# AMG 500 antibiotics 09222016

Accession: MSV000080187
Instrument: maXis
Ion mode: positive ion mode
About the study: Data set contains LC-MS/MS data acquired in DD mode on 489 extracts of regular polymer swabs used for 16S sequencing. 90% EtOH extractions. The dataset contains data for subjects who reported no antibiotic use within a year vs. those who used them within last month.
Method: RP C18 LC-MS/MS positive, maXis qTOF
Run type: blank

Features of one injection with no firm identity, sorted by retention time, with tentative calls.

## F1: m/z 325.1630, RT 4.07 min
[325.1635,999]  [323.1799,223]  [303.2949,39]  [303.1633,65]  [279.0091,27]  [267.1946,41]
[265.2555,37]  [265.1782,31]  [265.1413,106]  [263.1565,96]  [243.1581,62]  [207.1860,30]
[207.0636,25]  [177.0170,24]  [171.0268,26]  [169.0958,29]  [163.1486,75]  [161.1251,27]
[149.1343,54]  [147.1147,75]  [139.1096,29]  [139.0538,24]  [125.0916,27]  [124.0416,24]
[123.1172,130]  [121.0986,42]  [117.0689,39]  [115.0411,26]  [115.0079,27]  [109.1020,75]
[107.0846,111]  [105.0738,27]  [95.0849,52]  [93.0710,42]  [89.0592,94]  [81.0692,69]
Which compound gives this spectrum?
Best ion formula, uncertain: C15H26NaO6+. A better scan would help confirm this. (p = 0.67).
Candidates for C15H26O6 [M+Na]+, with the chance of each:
- 2,2-bis(acetyloxymethyl)heptyl acetate, CCCCCC(COC(C)=O)(COC(C)=O)COC(C)=O (0.05)
- (3,6-diacetyloxy-2,4-dimethylheptyl) acetate, CC(=O)OCC(C)C(OC(C)=O)C(C)CC(C)OC(C)=O (0.05)
- none of these (0.90)
Peak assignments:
- 325.1635 = precursor
- 265.1413 = C13H22NaO4+
- 207.0636 = C9H12NaO4+
- 171.0268 = C5H8NaO5+
- 163.1486 = C12H19+
- 139.1096 = C7H16NaO+
- 139.0538 = C11H7+
- 123.1172 = C9H15+
- 117.0689 = C9H9+
- 109.1020 = C8H13+
- 107.0846 = C8H11+
- 95.0849 = C7H11+
- 89.0592 = C4H9O2+
- 81.0692 = C6H9+

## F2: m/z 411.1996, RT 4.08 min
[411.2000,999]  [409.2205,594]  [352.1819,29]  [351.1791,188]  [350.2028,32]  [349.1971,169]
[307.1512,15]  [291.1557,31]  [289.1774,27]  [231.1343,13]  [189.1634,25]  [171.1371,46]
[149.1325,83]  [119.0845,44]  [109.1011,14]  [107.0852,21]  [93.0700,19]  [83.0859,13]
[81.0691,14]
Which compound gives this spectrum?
Ion C19H32NaO8+, likely [M+Na]+ of C19H32O8; structure open.

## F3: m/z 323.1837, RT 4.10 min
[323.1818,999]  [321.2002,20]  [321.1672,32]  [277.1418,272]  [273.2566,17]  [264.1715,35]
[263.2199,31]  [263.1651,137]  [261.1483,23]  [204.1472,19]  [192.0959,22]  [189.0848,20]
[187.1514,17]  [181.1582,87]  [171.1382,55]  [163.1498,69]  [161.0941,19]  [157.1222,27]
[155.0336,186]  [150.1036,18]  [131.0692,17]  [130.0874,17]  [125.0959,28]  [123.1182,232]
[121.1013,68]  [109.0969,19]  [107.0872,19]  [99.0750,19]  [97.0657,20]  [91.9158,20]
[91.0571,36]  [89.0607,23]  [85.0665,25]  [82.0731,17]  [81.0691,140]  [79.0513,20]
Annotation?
Best ion formula, uncertain: C16H28NaO5+. A better scan would help confirm this. (p = 0.82).
Peak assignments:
- 323.1818 = precursor
- 277.1418 = C14H22NaO4+
- 264.1715 = C16H24O3+•
- 263.1651 = C16H23O3+
- 181.1582 = C12H21O+
- 171.1382 = C10H19O2+
- 161.0941 = C9H14NaO+
- 157.1222 = C9H17O2+
- 155.0336 = C7H7O4+
- 131.0692 = C6H11O3+
- 125.0959 = C8H13O+
- 121.1013 = C9H13+
- 97.0657 = C6H9O+
- 89.0607 = C4H9O2+
- 81.0691 = C6H9+

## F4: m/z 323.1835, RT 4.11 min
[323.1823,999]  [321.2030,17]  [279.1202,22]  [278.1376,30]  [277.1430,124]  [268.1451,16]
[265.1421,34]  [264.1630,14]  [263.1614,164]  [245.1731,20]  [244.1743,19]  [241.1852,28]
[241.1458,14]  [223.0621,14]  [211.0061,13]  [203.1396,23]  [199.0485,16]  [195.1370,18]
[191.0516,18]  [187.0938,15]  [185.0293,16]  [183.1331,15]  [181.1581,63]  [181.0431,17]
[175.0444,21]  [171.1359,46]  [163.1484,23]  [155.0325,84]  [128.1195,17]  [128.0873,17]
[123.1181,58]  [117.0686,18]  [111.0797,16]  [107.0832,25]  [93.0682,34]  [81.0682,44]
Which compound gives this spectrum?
Best ion formula, uncertain: C16H28NaO5+. A better scan would help confirm this. (p = 0.82).
Peak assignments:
- 323.1823 = precursor
- 279.1202 = C13H20NaO5+
- 263.1614 = C14H24NaO3+
- 203.1396 = C12H20NaO+
- 195.1370 = C12H19O2+
- 187.0938 = C7H16NaO4+
- 181.1581 = C12H21O+
- 163.1484 = C12H19+
- 155.0325 = C5H8NaO4+
- 111.0797 = C7H11O+

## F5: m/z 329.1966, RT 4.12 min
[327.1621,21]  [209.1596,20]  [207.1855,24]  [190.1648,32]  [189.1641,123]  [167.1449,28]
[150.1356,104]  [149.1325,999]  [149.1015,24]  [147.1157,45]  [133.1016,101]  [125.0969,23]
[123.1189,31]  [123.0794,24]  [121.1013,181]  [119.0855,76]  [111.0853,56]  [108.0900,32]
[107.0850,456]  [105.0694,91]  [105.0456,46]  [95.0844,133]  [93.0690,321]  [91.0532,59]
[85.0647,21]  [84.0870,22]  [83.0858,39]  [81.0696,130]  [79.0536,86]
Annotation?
Ion C17H29O6+, likely [M+H]+ of C17H28O6; structure open. Class: Carboxylic acids and derivatives. (p = 0.86).
Peak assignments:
- 189.1641 = C14H21+
- 149.1325 = C11H17+
- 133.1016 = C10H13+
- 121.1013 = C9H13+
- 119.0855 = C9H11+
- 107.0850 = C8H11+
- 105.0694 = C8H9+
- 93.0690 = C7H9+
- 91.0532 = C7H7+
- 81.0696 = C6H9+
- 79.0536 = C6H7+

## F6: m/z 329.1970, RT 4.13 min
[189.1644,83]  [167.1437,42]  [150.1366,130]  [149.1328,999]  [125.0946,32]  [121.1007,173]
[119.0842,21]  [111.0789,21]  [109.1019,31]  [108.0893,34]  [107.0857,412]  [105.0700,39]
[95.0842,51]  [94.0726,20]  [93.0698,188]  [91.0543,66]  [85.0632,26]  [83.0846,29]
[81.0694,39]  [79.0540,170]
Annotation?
Ion C17H29O6+, likely [M+H]+ of C17H28O6; structure open. (p = 0.89).
Peak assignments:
- 189.1644 = C14H21+
- 167.1437 = C11H19O+
- 149.1328 = C11H17+
- 121.1007 = C9H13+
- 107.0857 = C8H11+
- 93.0698 = C7H9+
- 91.0543 = C7H7+
- 79.0540 = C6H7+

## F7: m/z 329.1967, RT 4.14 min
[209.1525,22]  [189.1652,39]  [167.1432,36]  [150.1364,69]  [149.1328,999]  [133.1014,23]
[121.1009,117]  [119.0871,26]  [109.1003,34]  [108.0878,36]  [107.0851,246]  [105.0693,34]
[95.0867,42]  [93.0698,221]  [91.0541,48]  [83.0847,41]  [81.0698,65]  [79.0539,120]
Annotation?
Ion C17H29O6+, likely [M+H]+ of C17H28O6; structure open. (p = 0.89).
Peak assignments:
- 149.1328 = C11H17+
- 121.1009 = C9H13+
- 107.0851 = C8H11+
- 93.0698 = C7H9+
- 91.0541 = C7H7+
- 83.0847 = C6H11+
- 81.0698 = C6H9+
- 79.0539 = C6H7+

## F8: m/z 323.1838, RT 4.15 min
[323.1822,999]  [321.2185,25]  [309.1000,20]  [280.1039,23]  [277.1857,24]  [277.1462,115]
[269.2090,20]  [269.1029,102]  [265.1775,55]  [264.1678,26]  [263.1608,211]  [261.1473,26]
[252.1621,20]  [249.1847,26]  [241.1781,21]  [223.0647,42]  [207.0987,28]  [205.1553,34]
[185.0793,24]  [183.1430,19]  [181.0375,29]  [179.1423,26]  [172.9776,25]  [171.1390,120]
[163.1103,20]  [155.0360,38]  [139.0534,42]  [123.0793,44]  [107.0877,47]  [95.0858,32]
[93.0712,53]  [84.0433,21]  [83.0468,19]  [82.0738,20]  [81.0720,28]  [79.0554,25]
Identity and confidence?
Best ion formula, uncertain: C16H28NaO5+. A better scan would help confirm this.

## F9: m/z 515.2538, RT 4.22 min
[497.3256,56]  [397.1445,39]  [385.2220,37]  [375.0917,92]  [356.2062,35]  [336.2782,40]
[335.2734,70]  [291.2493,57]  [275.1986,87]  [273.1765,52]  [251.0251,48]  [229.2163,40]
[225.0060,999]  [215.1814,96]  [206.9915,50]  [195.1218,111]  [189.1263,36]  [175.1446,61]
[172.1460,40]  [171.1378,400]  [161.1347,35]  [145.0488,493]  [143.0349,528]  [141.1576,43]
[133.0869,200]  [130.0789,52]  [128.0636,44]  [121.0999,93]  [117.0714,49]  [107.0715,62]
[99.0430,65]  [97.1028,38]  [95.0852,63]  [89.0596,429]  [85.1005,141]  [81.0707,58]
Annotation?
Ion C22H43O11S+, likely [M+H]+ of C22H42O11S; structure open. Class: Fatty Acyls. (p = 0.88).
Candidates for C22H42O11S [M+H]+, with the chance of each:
- CCCCCCCCCCOCCOCCOCCOCCOC(=O)CC(C(=O)O)S(=O)(=O)O (in silico) (0.08)
- CCCCCCCCCCOCCOCCOCCOCCOC(=O)C(CC(=O)O)S(=O)(=O)O (in silico) (0.07)
- none of these (0.85)
Peak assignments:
- 229.2163 = C14H29O2+
- 225.0060 = C6H9O7S+
- 215.1814 = C13H27S+
- 195.1218 = C8H19O5+
- 171.1378 = C10H19O2+
- 145.0488 = C6H9O4+
- 143.0349 = C6H7O4+
- 133.0869 = C6H13O3+
- 99.0430 = C5H7O2+
- 95.0852 = C7H11+
- 89.0596 = C4H9O2+
- 85.1005 = C6H13+
- 81.0707 = C6H9+

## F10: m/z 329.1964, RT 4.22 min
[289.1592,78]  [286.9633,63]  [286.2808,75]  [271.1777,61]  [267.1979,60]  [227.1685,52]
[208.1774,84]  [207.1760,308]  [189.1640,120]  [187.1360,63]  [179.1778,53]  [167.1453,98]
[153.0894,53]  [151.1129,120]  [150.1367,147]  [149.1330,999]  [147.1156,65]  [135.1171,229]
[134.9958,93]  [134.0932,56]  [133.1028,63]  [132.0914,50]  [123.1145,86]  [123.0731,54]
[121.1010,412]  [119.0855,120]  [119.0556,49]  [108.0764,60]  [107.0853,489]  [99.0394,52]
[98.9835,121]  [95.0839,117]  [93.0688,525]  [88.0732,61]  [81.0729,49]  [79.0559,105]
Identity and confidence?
Ion C17H29O6+, likely [M+H]+ of C17H28O6; structure open. A better scan would help confirm this. (p = 0.88).
Peak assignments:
- 189.1640 = C14H21+
- 149.1330 = C11H17+
- 135.1171 = C10H15+
- 121.1010 = C9H13+
- 119.0855 = C9H11+
- 107.0853 = C8H11+
- 93.0688 = C7H9+

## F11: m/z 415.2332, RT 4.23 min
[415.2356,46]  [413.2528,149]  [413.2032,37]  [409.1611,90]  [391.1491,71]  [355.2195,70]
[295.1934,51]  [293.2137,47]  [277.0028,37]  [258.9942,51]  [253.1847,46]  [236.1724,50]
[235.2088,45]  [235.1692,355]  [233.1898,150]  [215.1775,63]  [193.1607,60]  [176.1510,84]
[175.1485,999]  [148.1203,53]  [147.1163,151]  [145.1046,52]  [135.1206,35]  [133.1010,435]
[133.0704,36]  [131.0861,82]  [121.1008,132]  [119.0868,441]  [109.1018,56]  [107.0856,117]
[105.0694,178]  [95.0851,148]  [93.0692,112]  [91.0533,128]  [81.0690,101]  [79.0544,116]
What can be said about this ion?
Ion C21H35O8+, likely [M+H]+ of C21H34O8; structure open. (p = 0.86).
Peak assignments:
- 415.2356 = precursor
- 235.1692 = C15H23O2+
- 233.1898 = C16H25O+
- 175.1485 = C13H19+
- 147.1163 = C11H15+
- 133.1010 = C10H13+
- 131.0861 = C10H11+
- 121.1008 = C9H13+
- 109.1018 = C8H13+
- 107.0856 = C8H11+
- 105.0694 = C8H9+
- 95.0851 = C7H11+
- 93.0692 = C7H9+
- 91.0533 = C7H7+
- 81.0690 = C6H9+
- 79.0544 = C6H7+

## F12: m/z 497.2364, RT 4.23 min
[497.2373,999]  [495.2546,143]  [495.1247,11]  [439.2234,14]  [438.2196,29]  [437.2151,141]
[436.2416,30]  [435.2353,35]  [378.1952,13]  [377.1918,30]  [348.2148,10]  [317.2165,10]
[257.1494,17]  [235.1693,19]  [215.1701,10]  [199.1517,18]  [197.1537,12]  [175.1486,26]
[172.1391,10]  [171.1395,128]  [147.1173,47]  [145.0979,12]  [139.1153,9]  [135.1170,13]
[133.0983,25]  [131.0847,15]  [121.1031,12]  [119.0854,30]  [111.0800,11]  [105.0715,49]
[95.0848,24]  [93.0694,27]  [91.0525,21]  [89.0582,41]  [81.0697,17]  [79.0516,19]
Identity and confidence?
Best ion formula, uncertain: C23H38NaO10+. (p = 0.68).
Peak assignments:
- 497.2373 = precursor
- 437.2151 = C21H34NaO8+
- 436.2416 = C22H37NaO7+•
- 435.2353 = C22H36NaO7+
- 377.1918 = C19H30NaO6+
- 235.1693 = C15H23O2+
- 197.1537 = C12H21O2+
- 175.1486 = C13H19+
- 147.1173 = C11H15+
- 135.1170 = C10H15+
- 131.0847 = C10H11+
- 119.0854 = C9H11+
- 111.0800 = C7H11O+
- 95.0848 = C7H11+
- 93.0694 = C7H9+
- 81.0697 = C6H9+

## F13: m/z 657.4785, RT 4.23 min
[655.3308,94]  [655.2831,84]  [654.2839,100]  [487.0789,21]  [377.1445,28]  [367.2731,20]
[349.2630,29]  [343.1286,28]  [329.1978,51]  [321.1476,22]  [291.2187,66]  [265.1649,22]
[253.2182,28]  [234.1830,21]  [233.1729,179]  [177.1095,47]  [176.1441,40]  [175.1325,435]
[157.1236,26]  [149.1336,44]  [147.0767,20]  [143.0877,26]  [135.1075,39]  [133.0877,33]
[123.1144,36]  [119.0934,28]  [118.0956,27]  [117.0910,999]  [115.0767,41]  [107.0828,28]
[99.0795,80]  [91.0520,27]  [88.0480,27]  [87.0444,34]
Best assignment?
[M+H]+ of C33H68O12, probably PPG (11), CC(O)COC(C)COC(C)COC(C)COC(C)COC(C)COC(C)COC(C)COC(C)COC(C)COC(C)CO. Class: Organooxygen compounds. A better scan would help confirm this. (p = 0.78).
Candidates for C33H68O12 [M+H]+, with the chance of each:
- PPG (11), CC(O)COC(C)COC(C)COC(C)COC(C)COC(C)COC(C)COC(C)COC(C)COC(C)COC(C)CO (0.78)
- none of these (0.22)
Peak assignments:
- 329.1978 = C17H29O6+
- 175.1325 = C9H19O3+
- 117.0910 = C6H13O2+
- 99.0795 = C6H11O+

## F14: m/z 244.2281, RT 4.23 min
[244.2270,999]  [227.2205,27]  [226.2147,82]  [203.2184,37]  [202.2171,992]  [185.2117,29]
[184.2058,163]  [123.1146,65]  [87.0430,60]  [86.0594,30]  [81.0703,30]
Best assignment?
[M+H]+ of C14H29NO2; a weak lead is N-lauroylethanolamine, CCCCCCCCCCCC(=O)NCCO or something close to it. A better scan would help confirm this. (p = 0.53).
Candidates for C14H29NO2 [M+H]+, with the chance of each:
- N-lauroylethanolamine, CCCCCCCCCCCC(=O)NCCO (0.26)
- none of these (0.74)
Peak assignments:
- 244.2270 = precursor
- 202.2171 = C12H28NO+
- 184.2058 = C12H26N+
- 87.0430 = C4H7O2+

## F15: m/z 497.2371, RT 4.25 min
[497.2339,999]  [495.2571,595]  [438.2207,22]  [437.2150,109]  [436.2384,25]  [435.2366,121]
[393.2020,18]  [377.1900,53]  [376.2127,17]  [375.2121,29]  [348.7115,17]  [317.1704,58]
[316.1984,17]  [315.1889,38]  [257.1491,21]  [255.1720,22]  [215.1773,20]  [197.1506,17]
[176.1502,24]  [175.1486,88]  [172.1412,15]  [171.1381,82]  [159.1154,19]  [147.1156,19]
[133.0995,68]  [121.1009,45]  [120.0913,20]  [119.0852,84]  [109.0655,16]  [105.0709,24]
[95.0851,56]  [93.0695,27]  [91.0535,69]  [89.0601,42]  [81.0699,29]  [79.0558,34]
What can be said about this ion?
Best ion formula, uncertain: C23H38NaO10+. (p = 0.68).
Peak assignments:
- 497.2339 = precursor
- 437.2150 = C21H34NaO8+
- 435.2366 = C22H36NaO7+
- 375.2121 = C20H32NaO5+
- 317.1704 = C17H26NaO4+
- 175.1486 = C13H19+
- 171.1381 = C10H19O2+
- 121.1009 = C9H13+
- 119.0852 = C9H11+
- 95.0851 = C7H11+
- 93.0695 = C7H9+
- 91.0535 = C7H7+
- 89.0601 = C4H9O2+
- 81.0699 = C6H9+

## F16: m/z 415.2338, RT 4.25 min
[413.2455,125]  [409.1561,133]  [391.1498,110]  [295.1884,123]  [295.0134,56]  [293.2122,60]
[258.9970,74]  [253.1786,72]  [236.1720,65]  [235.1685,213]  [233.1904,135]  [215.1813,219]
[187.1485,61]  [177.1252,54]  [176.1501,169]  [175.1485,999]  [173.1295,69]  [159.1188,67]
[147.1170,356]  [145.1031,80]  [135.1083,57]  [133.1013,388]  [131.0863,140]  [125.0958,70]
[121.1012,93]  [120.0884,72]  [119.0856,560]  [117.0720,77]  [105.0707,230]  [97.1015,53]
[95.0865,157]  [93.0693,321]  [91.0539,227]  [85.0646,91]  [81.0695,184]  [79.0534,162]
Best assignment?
Ion C21H35O8+, likely [M+H]+ of C21H34O8; structure open. (p = 0.85).
Peak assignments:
- 295.1884 = C17H27O4+
- 293.2122 = C18H29O3+
- 253.1786 = C15H25O3+
- 235.1685 = C15H23O2+
- 233.1904 = C16H25O+
- 187.1485 = C14H19+
- 175.1485 = C13H19+
- 147.1170 = C11H15+
- 133.1013 = C10H13+
- 131.0863 = C10H11+
- 125.0958 = C8H13O+
- 121.1012 = C9H13+
- 119.0856 = C9H11+
- 105.0707 = C8H9+
- 97.1015 = C7H13+
- 95.0865 = C7H11+
- 93.0693 = C7H9+
- 91.0539 = C7H7+
- 85.0646 = C5H9O+
- 81.0695 = C6H9+
- 79.0534 = C6H7+
